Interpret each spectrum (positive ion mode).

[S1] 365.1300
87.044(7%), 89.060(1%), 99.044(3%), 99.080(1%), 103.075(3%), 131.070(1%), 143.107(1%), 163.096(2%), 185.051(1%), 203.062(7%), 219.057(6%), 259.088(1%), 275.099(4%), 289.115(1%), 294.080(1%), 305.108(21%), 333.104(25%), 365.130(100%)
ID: Losses from the precursor: CH4O to 333.104, C2H4O2 to 305.108. By mass alone: 163.096 C7H15O4+, 103.075 C5H11O2+, 99.080 C6H11O+, 99.044 C5H7O2+, 87.044 C4H7O2+. RT 2.9 min.

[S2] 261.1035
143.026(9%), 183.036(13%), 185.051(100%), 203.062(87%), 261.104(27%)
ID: Ion C15H18O2P+, likely [M+H]+ of C15H17O2P; structure open. Likely class: Benzene and substituted derivatives. Estimated probability 0.73. RT 2.9 min.
Annotated peaks: 261.104 C15H18O2P+ precursor | 143.026 C6H8O2P+
Ranked candidates for C15H17O2P [M+H]+: 0.06 2-(diphenylphosphoryl)-2-propanol, CC(C)(O)P(=O)(c1ccccc1)c1ccccc1 | 0.04 1-diphenylphosphorylpropan-1-ol, CCC(O)P(=O)(c1ccccc1)c1ccccc1 | 0.90 none of these

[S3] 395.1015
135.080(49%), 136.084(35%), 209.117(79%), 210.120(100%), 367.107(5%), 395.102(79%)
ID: Ranked ion formulas (unconfirmed): C16H19N4O6S+ (95% of fragment height). The first would be C16H18N4O6S as [M+H]+. Assuming C16H19N4O6S+: fragment formulas: 367.107 C15H19N4O5S+, 209.117 C12H17O3+, 135.080 C9H11O+. RT 3.1 min.

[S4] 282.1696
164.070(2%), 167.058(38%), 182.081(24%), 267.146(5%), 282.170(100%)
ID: Ion C15H24NO4+, likely [M+H]+ of C15H23NO4; structure open. Likely class: Benzene and substituted derivatives. Estimated probability 0.80. RT 2.9 min.
Annotated peaks: 282.170 C15H24NO4+ precursor | 267.146 C14H21NO4+• | 182.081 C9H12NO3+ | 167.058 C8H9NO3+• | 164.070 C9H10NO2+
Ranked candidates for C15H23NO4 [M+H]+: 0.10 CN(C)c1ccc(C(=O)OCCCCCCO)cc1O (in silico) | 0.90 none of these

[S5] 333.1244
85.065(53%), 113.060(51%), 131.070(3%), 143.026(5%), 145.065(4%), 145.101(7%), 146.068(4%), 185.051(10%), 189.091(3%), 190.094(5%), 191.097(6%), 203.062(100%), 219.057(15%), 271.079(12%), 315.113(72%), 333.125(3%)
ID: Ion C18H22O4P+, likely [M+H]+ of C18H21O4P; structure open. Likely class: Benzene and substituted derivatives. Estimated probability 0.89. RT 2.9 min.
Annotated peaks: 333.125 C18H22O4P+ precursor | 315.113 C18H20O3P+ (H2O lost) | 145.101 C11H13+ | 85.065 C5H9O+

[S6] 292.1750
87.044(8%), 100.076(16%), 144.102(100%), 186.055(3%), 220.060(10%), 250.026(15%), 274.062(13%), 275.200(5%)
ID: Best ion formula, uncertain: C13H26NO6+. A better scan would help confirm this. Estimated probability 0.81. RT 3.2 min.
Annotated peaks: 87.044 C4H7O2+

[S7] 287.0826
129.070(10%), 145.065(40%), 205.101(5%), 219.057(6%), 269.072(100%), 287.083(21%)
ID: Losses from the precursor: H2O to 269.072. Ranked ion formulas (unconfirmed): C16H16O3P+ (100% of fragment height); C17H16ClO2+ (97% of fragment height). The first would be C16H15O3P as [M+H]+. Assuming C16H16O3P+: fragments: 205.101 C16H13+, 129.070 C10H9+. RT 2.9 min.

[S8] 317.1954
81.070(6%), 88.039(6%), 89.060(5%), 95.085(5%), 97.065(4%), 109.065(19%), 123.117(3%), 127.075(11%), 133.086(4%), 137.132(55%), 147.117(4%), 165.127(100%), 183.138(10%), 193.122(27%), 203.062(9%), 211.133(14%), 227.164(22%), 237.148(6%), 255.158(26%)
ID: Ion C16H29O6+, likely [M+H]+ of C16H28O6; structure open. Estimated probability 0.84. RT 3.2 min.
Annotated peaks: 237.148 C14H21O3+ (C2H8O3 lost) | 227.164 C13H23O3+ (C3H6O3 lost) | 211.133 C12H19O3+ | 183.138 C11H19O2+ | 165.127 C11H17O+ | 147.117 C11H15+ | 137.132 C10H17+ | 127.075 C7H11O2+ | 109.065 C7H9O+ | 95.085 C7H11+ | 89.060 C4H9O2+ | 81.070 C6H9+

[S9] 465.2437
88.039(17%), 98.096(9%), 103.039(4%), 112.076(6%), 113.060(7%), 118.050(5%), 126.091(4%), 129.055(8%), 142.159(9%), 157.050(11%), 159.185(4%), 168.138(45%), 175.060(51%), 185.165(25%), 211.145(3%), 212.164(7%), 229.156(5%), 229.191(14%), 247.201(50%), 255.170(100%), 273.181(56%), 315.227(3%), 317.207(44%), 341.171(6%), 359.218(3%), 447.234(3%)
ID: By mass alone: 168.138 C10H18NO+, 157.050 C7H9O4+, 142.159 C9H20N+, 129.055 C6H9O3+, 113.060 C6H9O2+, 112.076 C6H10NO+, 98.096 C6H12N+, 88.039 C3H6NO2+. RT 2.9 min.

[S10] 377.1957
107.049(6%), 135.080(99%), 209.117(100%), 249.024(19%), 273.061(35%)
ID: Likely Bisphenol A bis(2,3-dihydroxypropyl) ether, CC(C)(c1ccc(OCC(O)CO)cc1)c1ccc(OCC(O)CO)cc1 (C21H28O6, [M+H]+). Likely class: Benzene and substituted derivatives. Estimated probability 0.75. RT 3.1 min.
Annotated peaks: 209.117 C12H17O3+ from *C(C)(C)c1ccc(OCC(O)CO)cc1 | 135.080 C9H11O+ | 107.049 C7H7O+
Ranked candidates for C21H28O6 [M+H]+: 0.75 Bisphenol A bis(2,3-dihydroxypropyl) ether, CC(C)(c1ccc(OCC(O)CO)cc1)c1ccc(OCC(O)CO)cc1 | 0.25 none of these

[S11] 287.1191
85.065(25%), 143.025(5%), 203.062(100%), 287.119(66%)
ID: By mass alone: 85.065 C5H9O+. Ranked ion formulas (unconfirmed): C17H20O2P+ (93% of fragment height); C18H20ClO+ (87% of fragment height). RT 3.2 min.

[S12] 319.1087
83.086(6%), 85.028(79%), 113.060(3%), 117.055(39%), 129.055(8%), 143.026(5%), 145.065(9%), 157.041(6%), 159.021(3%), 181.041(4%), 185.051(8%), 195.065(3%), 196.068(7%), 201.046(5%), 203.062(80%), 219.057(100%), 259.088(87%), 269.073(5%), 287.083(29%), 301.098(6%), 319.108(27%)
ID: Best ion formula, uncertain: C16H16FN2O4+. Estimated probability 0.50. RT 3.0 min.
Annotated peaks: 319.108 C16H16FN2O4+ precursor | 301.098 C16H14FN2O3+ (H2O lost) | 287.083 C15H12FN2O3+ (CH4O lost) | 269.073 C15H10FN2O2+ (CH6O2 lost) | 259.088 C14H12FN2O2+ (C2H4O2 lost) | 219.057 C11H8FN2O2+ | 203.062 C11H8FN2O+ | 201.046 C11H6FN2O+ | 185.051 C11H6FN2+ | 181.041 C8H6FN2O2+ | 157.041 C6H6FN2O2+ | 145.065 C10H9O+ | 143.026 C5H4FN2O2+ | 129.055 C6H9O3+ | 117.055 C5H9O3+ | 85.028 C4H5O2+ | 83.086 C6H11+

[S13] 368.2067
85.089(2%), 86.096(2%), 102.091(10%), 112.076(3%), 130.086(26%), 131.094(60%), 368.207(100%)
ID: Best ion formula, uncertain: C19H30NO6+. A better scan would help confirm this. Estimated probability 0.80. RT 3.0 min.
Annotated peaks: 368.207 C19H30NO6+ precursor | 130.086 C6H12NO2+ | 112.076 C6H10NO+ | 102.091 C5H12NO+

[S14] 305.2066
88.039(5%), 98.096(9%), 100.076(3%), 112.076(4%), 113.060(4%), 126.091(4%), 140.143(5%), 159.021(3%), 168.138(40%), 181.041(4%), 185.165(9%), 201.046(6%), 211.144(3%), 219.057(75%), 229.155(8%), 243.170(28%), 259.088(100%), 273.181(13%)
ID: Best ion formula, uncertain: C14H29N2O5+. A better scan would help confirm this. Much of the strong signal is not assigned to this ion. RT 3.1 min.

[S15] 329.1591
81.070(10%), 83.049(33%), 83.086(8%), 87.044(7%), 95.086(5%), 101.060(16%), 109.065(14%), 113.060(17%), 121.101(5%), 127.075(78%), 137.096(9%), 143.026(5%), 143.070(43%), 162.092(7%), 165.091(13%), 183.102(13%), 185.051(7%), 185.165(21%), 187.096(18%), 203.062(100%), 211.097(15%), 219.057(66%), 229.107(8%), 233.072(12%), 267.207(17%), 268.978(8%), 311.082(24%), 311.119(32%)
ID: Losses from the precursor: C6H10O4 to 183.102. By mass alone: 143.070 C7H11O3+, 137.096 C9H13O+, 127.075 C7H11O2+, 121.101 C9H13+, 113.060 C6H9O2+, 109.065 C7H9O+, 101.060 C5H9O2+, 95.086 C7H11+, 87.044 C4H7O2+, 83.086 C6H11+, 83.049 C5H7O+, 81.070 C6H9+. RT 3.0 min.

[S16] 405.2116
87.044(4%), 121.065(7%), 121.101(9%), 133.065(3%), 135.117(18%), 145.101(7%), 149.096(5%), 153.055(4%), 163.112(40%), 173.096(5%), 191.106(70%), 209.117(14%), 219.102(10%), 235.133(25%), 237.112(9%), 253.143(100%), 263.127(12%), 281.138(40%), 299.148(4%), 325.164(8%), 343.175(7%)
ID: Ion C19H33O9+, likely [M+H]+ of C19H32O9; structure open. Estimated probability 0.82. RT 2.8 min.
Annotated peaks: 343.175 C17H27O7+ (C2H6O2 lost) | 325.164 C17H25O6+ (C2H8O3 lost) | 299.148 C15H23O6+ | 253.143 C14H21O4+ | 219.102 C13H15O3+ | 209.117 C12H17O3+ | 191.106 C12H15O2+ | 173.096 C12H13O+ | 163.112 C11H15O+ | 153.055 C8H9O3+ | 149.096 C10H13O+ | 145.101 C11H13+ | 135.117 C10H15+ | 121.101 C9H13+ | 121.065 C8H9O+

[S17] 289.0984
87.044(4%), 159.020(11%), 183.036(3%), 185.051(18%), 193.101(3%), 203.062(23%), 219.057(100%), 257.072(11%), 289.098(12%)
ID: Best ion formula, uncertain: C16H18O3P+. A better scan would help confirm this. Estimated probability 0.70. RT 3.2 min.
Annotated peaks: 289.098 C16H18O3P+ precursor | 159.020 C6H8O3P+
Ranked candidates for C16H17O3P [M+H]+: 0.11 3-diphenylphosphoryl-2-methylpropanoic acid, CC(CP(=O)(c1ccccc1)c1ccccc1)C(=O)O | 0.08 2-diphenylphosphorylbutanoic acid, CCC(C(=O)O)P(=O)(c1ccccc1)c1ccccc1 | 0.05 2-diphenylphosphoryl-1-[(2S)-oxiran-2-yl]ethanol, O=P(CC(O)C1CO1)(c1ccccc1)c1ccccc1 | 0.04 4-diphenylphosphorylbut-3-ene-1,2-diol, O=P(C=CC(O)CO)(c1ccccc1)c1ccccc1 | 0.72 none of these

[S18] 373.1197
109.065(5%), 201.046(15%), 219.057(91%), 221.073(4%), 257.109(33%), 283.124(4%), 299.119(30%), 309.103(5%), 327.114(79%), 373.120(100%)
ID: Losses from the precursor: CH2O2 to 327.114, C2H2O3 to 299.119. Ranked ion formulas (unconfirmed): C20H22O5P+ (100% of fragment height); C21H22ClO4+ (100% of fragment height). Assuming C20H22O5P+: main product ions: 327.114 C19H20O3P+, 109.065 C7H9O+. RT 3.1 min.

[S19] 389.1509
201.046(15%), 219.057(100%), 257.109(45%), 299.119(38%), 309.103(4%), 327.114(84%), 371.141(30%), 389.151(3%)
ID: Best ion formula, uncertain: C21H26O5P+. Estimated probability 0.61. RT 3.1 min.
Annotated peaks: 389.151 C21H26O5P+ precursor | 371.141 C21H24O4P+ (H2O lost) | 327.114 C19H20O3P+ (C2H6O2 lost)

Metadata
Organism: Homo sapiens
Instrument: Q Exactive
Study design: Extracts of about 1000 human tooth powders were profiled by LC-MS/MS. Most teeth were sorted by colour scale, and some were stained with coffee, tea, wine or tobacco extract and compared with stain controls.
Clinical group: no disease reported
Extract: methanol-water (1:1)
Material: tooth powder
Method: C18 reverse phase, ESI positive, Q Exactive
Study: phase2 1000 teeth
Tags: Teeth, Stains
Accession: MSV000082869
